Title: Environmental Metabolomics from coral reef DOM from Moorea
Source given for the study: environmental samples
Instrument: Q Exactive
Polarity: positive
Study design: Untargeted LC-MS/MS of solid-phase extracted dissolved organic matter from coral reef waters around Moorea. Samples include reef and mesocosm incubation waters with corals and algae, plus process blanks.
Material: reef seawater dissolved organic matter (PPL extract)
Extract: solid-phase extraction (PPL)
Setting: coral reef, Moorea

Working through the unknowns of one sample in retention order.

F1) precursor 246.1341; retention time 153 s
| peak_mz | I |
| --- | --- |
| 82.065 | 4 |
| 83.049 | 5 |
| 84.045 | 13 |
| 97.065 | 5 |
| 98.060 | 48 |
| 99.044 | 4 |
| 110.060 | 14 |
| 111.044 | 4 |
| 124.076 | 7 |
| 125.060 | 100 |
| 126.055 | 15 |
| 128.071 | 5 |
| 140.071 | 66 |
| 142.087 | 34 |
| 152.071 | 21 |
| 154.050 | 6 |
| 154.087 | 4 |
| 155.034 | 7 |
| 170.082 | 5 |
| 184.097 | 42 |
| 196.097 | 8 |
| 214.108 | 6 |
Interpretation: Fragments with one fitting formula: 142.087 C7H12NO2+, 140.071 C7H10NO2+, 126.055 C6H8NO2+, 125.060 C7H9O2+, 124.076 C7H10NO+, 110.060 C6H8NO+, 98.060 C5H8NO+, 84.045 C4H6NO+, 83.049 C5H7O+.

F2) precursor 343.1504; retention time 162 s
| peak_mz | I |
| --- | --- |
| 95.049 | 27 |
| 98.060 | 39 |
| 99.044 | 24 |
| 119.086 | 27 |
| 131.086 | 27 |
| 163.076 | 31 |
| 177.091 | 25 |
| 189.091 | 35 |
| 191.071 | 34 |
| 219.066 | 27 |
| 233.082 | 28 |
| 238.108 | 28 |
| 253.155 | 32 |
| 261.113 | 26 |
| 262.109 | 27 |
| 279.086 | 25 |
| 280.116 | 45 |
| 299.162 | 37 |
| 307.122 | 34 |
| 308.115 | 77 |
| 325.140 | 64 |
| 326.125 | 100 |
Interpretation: Fragments with one fitting formula: 131.086 C10H11+, 119.086 C9H11+, 99.044 C5H7O2+, 98.060 C5H8NO+, 95.049 C6H7O+.

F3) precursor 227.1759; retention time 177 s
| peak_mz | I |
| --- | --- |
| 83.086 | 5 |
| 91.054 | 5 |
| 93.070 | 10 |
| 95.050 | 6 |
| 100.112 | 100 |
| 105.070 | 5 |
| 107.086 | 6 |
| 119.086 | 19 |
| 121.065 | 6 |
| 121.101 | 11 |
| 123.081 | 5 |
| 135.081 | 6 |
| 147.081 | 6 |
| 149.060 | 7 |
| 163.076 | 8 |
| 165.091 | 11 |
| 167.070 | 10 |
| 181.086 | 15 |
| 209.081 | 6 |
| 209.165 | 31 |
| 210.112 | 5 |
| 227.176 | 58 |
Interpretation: Fragments with one fitting formula: 123.081 C8H11O+, 121.101 C9H13+, 119.086 C9H11+, 107.086 C8H11+, 105.070 C8H9+, 100.112 C6H14N+, 95.050 C6H7O+, 93.070 C7H9+, 91.054 C7H7+.

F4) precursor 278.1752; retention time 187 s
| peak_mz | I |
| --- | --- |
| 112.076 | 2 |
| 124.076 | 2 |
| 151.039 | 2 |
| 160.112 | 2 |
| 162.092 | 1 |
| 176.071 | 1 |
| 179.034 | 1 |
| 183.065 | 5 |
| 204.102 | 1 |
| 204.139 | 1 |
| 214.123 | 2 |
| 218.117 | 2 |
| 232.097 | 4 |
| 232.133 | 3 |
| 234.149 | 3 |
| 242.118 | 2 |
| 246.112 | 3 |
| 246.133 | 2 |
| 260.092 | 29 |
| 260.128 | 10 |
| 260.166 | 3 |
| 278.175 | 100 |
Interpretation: Fragments with one fitting formula: 160.112 C11H14N+, 124.076 C7H10NO+, 112.076 C6H10NO+.

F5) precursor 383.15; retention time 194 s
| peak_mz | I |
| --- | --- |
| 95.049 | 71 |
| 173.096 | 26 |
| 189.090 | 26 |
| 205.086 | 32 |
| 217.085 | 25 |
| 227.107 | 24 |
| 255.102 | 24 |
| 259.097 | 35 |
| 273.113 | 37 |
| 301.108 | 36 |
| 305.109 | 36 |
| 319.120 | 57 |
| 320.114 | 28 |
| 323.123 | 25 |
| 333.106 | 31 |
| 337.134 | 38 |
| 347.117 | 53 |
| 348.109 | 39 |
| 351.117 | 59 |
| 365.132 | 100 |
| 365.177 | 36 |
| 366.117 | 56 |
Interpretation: Fragments with one fitting formula: 95.049 C6H7O+.

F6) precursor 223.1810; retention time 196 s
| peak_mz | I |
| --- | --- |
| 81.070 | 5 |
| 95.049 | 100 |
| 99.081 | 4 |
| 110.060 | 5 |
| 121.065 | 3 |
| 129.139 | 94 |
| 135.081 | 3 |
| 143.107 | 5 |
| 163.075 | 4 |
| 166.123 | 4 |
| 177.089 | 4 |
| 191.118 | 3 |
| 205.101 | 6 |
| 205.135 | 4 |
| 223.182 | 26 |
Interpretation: Fragments with one fitting formula: 129.139 C7H17N2+, 95.049 C6H7O+.

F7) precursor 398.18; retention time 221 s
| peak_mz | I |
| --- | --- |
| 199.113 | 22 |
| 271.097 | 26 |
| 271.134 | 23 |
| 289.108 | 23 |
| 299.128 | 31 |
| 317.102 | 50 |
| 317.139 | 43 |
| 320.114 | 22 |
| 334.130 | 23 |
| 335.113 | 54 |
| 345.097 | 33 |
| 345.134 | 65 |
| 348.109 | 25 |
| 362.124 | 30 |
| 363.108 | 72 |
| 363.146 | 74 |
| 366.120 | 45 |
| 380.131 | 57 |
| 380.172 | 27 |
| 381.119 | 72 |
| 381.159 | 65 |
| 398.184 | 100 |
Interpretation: Not annotated.

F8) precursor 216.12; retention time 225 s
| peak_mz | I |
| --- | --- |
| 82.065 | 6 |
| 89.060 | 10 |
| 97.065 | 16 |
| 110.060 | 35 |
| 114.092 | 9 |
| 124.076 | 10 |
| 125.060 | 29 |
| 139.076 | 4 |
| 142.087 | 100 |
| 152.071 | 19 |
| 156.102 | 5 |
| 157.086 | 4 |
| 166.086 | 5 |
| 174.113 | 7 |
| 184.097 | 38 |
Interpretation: Fragments with one fitting formula: 174.113 C8H16NO3+, 142.087 C7H12NO2+, 89.060 C4H9O2+.

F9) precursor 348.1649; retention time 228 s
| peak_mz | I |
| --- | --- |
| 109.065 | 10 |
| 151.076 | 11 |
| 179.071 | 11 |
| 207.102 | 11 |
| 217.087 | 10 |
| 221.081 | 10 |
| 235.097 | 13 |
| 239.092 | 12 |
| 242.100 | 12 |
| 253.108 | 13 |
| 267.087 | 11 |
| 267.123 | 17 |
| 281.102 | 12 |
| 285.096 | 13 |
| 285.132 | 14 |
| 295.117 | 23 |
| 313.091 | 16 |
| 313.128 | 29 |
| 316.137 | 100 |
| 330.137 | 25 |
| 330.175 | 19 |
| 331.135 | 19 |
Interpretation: Fragments with one fitting formula: 151.076 C9H11O2+, 109.065 C7H9O+.

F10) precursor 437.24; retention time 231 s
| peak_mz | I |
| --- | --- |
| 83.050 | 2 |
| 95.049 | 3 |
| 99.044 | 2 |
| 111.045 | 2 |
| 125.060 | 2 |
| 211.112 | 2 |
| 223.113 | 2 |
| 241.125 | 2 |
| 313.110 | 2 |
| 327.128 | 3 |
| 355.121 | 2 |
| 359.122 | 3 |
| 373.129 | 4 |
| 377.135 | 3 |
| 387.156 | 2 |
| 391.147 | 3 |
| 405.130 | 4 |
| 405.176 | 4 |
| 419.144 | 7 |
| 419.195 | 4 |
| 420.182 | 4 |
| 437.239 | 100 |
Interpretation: Fragments with one fitting formula: 125.060 C7H9O2+, 111.045 C6H7O2+, 99.044 C5H7O2+, 95.049 C6H7O+, 83.050 C5H7O+.

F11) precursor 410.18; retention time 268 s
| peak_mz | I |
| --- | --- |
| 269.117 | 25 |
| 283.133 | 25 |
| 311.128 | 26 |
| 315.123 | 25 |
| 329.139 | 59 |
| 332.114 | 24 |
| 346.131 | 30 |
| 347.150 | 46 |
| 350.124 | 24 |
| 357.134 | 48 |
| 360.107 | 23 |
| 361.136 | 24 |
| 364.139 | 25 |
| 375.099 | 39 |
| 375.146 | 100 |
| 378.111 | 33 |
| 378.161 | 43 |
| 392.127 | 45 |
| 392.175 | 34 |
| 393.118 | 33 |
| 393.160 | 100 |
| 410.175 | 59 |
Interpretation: Not annotated.

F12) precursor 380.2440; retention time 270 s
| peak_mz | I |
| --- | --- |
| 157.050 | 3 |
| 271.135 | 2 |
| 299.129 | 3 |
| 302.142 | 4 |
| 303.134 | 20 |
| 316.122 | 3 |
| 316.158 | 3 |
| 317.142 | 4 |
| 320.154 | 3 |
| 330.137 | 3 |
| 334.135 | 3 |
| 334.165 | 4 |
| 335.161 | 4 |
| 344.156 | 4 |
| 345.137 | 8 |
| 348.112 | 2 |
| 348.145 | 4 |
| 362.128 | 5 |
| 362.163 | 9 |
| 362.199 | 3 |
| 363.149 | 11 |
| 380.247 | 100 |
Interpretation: Reads as calcium adduct ion (CaC16H37N4O2Na+). Confidence 0.57.

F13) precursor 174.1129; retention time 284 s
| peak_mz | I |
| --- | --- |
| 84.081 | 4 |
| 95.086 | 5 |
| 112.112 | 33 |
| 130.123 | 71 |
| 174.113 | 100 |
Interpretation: Fragments with one fitting formula: 130.123 C7H16NO+, 112.112 C7H14N+, 95.086 C7H11+, 84.081 C5H10N+.

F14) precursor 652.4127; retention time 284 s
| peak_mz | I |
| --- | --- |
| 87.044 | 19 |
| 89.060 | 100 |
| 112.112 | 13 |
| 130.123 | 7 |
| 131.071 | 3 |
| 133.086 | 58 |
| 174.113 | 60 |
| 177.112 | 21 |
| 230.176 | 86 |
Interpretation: Fragments with one fitting formula: 174.113 C8H16NO3+, 133.086 C6H13O3+, 130.123 C7H16NO+, 112.112 C7H14N+, 89.060 C4H9O2+, 87.044 C4H7O2+. Possible markers: 133.086 (polyethylene glycol unit), 89.060 (polyethylene glycol unit).

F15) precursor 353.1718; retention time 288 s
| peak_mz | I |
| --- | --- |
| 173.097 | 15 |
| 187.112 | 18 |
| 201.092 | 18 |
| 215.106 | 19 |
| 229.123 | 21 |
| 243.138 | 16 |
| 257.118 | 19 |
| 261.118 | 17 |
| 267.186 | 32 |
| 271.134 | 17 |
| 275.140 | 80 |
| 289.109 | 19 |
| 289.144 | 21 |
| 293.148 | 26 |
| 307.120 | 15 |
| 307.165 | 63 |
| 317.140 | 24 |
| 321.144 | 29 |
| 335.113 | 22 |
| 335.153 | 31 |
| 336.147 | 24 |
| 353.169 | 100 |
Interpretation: Unassigned.
